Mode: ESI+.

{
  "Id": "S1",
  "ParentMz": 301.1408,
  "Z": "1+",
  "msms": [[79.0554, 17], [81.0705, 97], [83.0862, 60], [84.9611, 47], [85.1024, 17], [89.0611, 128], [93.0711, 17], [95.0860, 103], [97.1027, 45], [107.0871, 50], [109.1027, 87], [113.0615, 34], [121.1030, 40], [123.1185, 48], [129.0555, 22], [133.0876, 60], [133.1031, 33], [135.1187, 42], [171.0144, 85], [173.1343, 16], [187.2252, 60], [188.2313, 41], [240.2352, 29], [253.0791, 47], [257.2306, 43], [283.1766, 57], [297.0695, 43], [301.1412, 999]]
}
Likely formula C16H22O4 ([M+Na]+, ion C16H22NaO4+). Retention 308 s.

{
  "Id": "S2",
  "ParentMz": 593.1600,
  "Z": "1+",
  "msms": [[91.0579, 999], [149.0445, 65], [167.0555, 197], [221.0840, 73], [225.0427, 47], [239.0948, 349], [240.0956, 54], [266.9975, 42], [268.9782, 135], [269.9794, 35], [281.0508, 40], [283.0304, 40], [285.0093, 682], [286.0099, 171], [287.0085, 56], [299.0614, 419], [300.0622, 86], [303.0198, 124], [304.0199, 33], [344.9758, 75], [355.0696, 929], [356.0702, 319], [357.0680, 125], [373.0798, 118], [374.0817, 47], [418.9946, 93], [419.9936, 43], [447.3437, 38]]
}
Likely siloxane background ion. Retention 308 s.

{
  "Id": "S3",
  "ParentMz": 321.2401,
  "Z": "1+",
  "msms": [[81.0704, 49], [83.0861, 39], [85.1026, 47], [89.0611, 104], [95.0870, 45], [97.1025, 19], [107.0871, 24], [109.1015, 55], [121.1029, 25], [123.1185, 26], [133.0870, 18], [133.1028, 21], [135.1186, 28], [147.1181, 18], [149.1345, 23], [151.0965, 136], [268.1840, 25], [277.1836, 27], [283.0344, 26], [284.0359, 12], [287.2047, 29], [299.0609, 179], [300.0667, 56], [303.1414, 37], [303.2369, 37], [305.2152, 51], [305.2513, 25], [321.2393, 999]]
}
Tentative composition C18H34NaO3+. This scan alone may not settle the call. Retention 309 s.

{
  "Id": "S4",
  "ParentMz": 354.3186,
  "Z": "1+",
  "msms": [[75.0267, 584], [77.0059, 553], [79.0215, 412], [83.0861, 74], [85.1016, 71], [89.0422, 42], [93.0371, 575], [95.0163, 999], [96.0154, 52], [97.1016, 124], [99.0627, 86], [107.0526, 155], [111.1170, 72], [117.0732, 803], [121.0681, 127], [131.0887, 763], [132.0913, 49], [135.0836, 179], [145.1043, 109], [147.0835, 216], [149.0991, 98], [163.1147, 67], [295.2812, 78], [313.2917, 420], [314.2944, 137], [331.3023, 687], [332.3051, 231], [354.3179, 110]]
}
Fragments with one fitting formula: 111.1170 C8H15+, 97.1016 C7H13+, 85.1016 C6H13+, 83.0861 C6H11+. No formula scored well. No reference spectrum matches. Retention 309 s.

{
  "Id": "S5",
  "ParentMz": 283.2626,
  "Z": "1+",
  "msms": [[81.0705, 882, "C6H9+"], [83.0861, 999, "C6H11+"], [85.1017, 592, "C6H13+ (loss of C12H22O2)"], [89.0602, 205], [93.0703, 440, "C7H9+ (loss of C11H26O2)"], [95.0860, 984, "C7H11+ (loss of C11H24O2)"], [97.0652, 426, "C6H9O+ (loss of C12H26O)"], [97.1016, 881, "C7H13+ (loss of C11H22O2)"], [101.0601, 288, "C5H9O2+ (loss of C13H26)"], [107.0859, 484, "C8H11+ (loss of C10H24O2)"], [109.1015, 621, "C8H13+ (loss of C10H22O2)"], [111.0807, 300, "C7H11O+ (loss of C11H24O)"], [111.1171, 371, "C8H15+ (loss of C10H20O2)"], [121.1014, 657, "C9H13+ (loss of C9H22O2)"], [123.1171, 316, "C9H15+ (loss of C9H20O2)"], [125.0963, 370, "C8H13O+ (loss of C10H22O)"], [135.1169, 810, "C10H15+ (loss of C8H20O2)"], [139.1118, 358, "C9H15O+ (loss of C9H20O)"], [149.1324, 642, "C11H17+ (loss of C7H18O2)"], [153.1273, 319, "C10H17O+ (loss of C8H18O)"], [163.1480, 396], [167.1430, 216, "C11H19O+ (loss of C7H16O)"], [177.1636, 294], [186.2216, 328], [241.1377, 311], [247.2419, 687, "C18H31+ (loss of 2 H2O)"], [265.2522, 506, "C18H33O+ (loss of H2O)"], [283.2620, 735, "precursor"]]
}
Composition C18H35O2+; not identified further. This scan alone may not settle the call. Retention 310 s.

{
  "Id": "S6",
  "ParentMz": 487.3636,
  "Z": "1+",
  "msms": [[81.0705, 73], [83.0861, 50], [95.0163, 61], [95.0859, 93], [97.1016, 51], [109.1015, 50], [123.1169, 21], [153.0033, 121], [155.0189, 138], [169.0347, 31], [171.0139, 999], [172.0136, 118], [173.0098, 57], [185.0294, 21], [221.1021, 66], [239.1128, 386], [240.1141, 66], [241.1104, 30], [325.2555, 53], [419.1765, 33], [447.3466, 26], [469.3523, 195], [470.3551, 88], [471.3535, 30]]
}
Losses from the precursor: H2O to 469.3523. Fragments with one fitting formula: 109.1015 C8H13+, 97.1016 C7H13+, 95.0859 C7H11+, 81.0705 C6H9+. No formula scored well. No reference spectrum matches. Retention 311 s.

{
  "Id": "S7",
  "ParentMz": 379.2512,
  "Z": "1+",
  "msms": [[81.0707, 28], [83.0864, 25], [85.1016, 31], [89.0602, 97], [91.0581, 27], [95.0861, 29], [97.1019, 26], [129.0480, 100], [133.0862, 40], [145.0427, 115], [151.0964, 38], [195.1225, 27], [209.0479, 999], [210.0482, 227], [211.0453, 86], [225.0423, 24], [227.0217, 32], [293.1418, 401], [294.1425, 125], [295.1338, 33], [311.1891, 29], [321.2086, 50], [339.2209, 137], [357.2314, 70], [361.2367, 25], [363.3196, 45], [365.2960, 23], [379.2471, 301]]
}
Fragments with one fitting formula: 89.0602 C4H9O2+. Candidate ion formulas, none certain: C19H39O5S+, score 0.20. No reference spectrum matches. Retention 312 s.

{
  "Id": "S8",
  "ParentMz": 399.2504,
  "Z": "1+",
  "msms": [[81.0705, 29], [83.0861, 250, "C6H11+"], [95.0858, 29], [97.1017, 39], [98.9845, 135, "H4O4P+"], [101.0964, 313, "C6H13O+"], [102.0998, 22], [109.1015, 24], [124.9999, 57, "C2H6O4P+"], [143.0104, 147, "C2H8O5P+"], [149.0448, 343], [150.0443, 45], [151.0240, 50], [167.0553, 999], [168.0552, 139], [169.0346, 205], [169.0518, 40], [171.0137, 45], [199.0728, 868, "C6H16O5P+"], [200.0767, 73], [243.0991, 23], [296.2944, 51], [299.1614, 386, "C12H28O6P+ (loss of C6H12O)"], [300.1648, 48], [311.2942, 41], [380.3168, 90], [381.3156, 58], [399.2509, 80, "precursor"]]
}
Tentative composition C18H40O7P+. Retention 313 s.

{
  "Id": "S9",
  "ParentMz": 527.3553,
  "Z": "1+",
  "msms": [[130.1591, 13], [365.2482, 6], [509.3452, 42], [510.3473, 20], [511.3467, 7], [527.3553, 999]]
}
Tentative composition C29H51O8+. This scan alone may not settle the call. Retention 313 s.

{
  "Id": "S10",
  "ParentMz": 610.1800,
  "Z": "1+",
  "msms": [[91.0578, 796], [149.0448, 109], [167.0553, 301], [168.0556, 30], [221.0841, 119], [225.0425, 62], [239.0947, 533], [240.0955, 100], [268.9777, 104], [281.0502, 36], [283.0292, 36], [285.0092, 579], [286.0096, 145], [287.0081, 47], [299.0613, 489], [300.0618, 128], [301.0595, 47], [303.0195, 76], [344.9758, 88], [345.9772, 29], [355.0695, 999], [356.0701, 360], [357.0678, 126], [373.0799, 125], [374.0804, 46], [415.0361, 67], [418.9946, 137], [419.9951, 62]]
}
Likely siloxane background ion. Retention 313 s.

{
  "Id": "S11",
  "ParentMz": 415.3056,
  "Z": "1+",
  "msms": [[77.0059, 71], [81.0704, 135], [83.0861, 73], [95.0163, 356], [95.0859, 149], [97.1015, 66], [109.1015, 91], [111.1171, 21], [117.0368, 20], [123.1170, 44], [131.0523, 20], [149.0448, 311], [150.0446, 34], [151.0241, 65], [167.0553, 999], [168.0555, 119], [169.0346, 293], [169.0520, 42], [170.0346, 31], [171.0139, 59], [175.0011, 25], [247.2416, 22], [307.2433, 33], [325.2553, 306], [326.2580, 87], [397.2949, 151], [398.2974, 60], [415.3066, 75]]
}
Losses from the precursor: H2O to 397.2949. Fragments with one fitting formula: 168.0555 C10H6N3+, 109.1015 C8H13+, 97.1015 C7H13+, 95.0859 C7H11+, 83.0861 C6H11+, 81.0704 C6H9+. No formula scored well. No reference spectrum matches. Retention 314 s.

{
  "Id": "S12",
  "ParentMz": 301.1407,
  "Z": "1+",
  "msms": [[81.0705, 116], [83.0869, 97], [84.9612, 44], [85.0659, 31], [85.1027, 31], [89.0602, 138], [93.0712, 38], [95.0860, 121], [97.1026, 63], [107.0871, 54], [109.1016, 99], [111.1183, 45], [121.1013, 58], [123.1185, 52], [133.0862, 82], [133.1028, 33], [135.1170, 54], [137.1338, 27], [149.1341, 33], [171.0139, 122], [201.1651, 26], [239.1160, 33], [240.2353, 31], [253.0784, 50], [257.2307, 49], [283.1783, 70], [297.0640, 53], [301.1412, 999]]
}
Likely formula C16H22O4 ([M+Na]+, ion C16H22NaO4+). Retention 314 s.

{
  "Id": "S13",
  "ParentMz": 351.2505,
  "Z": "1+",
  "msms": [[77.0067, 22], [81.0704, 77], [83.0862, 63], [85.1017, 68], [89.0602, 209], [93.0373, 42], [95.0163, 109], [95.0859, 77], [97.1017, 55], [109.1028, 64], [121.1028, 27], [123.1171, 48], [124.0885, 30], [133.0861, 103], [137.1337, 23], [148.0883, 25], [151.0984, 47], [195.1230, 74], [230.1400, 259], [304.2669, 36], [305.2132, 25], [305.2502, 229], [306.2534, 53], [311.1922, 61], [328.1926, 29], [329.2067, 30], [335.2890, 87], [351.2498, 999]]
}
Tentative composition C19H36NaO4+. This scan alone may not settle the call. Retention 314 s.

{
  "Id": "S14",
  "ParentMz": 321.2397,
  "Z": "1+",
  "msms": [[81.0705, 45, "C6H9+"], [83.0860, 34, "C6H11+"], [85.1017, 86, "C6H13+"], [89.0602, 219], [95.0859, 47, "C7H11+"], [97.1026, 35], [98.0017, 16], [107.0717, 21], [107.0870, 18], [109.1015, 36, "C8H13+"], [111.1171, 26, "C8H15+"], [121.1028, 23], [123.1185, 19], [133.0859, 71], [133.1029, 17], [149.1345, 18], [151.0964, 237], [263.2358, 26, "C16H32NaO+ (loss of C2H2O2)"], [268.1853, 18], [277.1879, 16], [278.1518, 23], [281.2521, 23], [299.0611, 132], [300.0626, 38], [303.1418, 37], [303.2366, 17], [305.2722, 59], [321.2396, 999, "precursor"]]
}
Tentative composition C18H34NaO3+. This scan alone may not settle the call. Retention 315 s.

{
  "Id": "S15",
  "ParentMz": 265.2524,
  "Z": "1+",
  "msms": [[81.0704, 495, "C6H9+ (loss of C12H24O)"], [83.0861, 385, "C6H11+ (loss of C12H22O)"], [85.1017, 146, "C6H13+ (loss of C12H20O)"], [93.0702, 111, "C7H9+ (loss of C11H24O)"], [95.0859, 754, "C7H11+ (loss of C11H22O)"], [97.0653, 75, "C6H9O+ (loss of C12H24)"], [97.1016, 364, "C7H13+ (loss of C11H20O)"], [98.9845, 409], [107.0870, 129], [109.1014, 410, "C8H13+ (loss of C10H20O)"], [111.1171, 166, "C8H15+ (loss of C10H18O)"], [121.1013, 219, "C9H13+ (loss of C9H20O)"], [123.1170, 186, "C9H15+ (loss of C9H18O)"], [135.1168, 242, "C10H15+ (loss of C8H18O)"], [137.1325, 101, "C10H17+ (loss of C8H16O)"], [149.1325, 162, "C11H17+ (loss of C7H16O)"], [194.1368, 209], [203.1389, 999], [212.1441, 667], [220.9062, 101], [221.0987, 127], [221.1497, 214], [233.1262, 223], [242.1277, 237], [247.2417, 333, "C18H31+ (loss of H2O)"], [251.1326, 109], [263.1421, 268], [265.2523, 711, "precursor"]]
}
Composition C18H33O+; not identified further. Retention 315 s.

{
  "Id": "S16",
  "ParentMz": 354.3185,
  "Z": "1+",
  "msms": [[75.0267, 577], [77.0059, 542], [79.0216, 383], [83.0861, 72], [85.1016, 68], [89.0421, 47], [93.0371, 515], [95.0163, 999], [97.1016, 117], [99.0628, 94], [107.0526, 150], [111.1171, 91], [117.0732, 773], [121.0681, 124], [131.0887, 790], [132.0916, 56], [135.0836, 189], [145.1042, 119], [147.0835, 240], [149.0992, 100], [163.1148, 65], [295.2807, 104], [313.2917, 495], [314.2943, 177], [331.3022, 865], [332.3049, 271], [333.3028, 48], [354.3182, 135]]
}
Fragments with one fitting formula: 111.1171 C8H15+, 97.1016 C7H13+, 85.1016 C6H13+, 83.0861 C6H11+. No formula scored well. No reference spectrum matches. Retention 315 s.

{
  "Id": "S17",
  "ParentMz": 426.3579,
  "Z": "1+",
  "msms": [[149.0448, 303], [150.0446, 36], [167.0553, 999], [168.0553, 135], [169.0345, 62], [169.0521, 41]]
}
Likely siloxane background ion. Retention 316 s.

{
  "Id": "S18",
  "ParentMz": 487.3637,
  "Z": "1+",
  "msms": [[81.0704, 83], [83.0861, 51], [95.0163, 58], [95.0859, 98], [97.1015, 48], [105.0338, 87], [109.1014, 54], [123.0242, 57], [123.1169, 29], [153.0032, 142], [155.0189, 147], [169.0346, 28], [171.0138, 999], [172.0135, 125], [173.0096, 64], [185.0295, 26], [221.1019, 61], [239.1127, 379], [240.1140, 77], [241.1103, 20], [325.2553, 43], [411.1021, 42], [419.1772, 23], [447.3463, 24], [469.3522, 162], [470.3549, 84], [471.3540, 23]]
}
Fragments with one fitting formula: 109.1014 C8H13+, 95.0859 C7H11+, 83.0861 C6H11+, 81.0704 C6H9+. No formula scored well. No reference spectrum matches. Retention 316 s.

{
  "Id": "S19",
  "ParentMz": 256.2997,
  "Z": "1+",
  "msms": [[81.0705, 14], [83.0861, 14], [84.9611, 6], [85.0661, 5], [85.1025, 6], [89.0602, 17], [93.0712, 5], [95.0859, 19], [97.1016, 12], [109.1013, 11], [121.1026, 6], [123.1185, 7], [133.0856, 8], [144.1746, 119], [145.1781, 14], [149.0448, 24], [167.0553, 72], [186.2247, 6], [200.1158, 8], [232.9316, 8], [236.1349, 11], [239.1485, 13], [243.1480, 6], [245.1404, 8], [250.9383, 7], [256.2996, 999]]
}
Composition C17H38N+; not identified further. Retention 317 s.

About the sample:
Acquired on: Q Exactive
Run type: blank
Study: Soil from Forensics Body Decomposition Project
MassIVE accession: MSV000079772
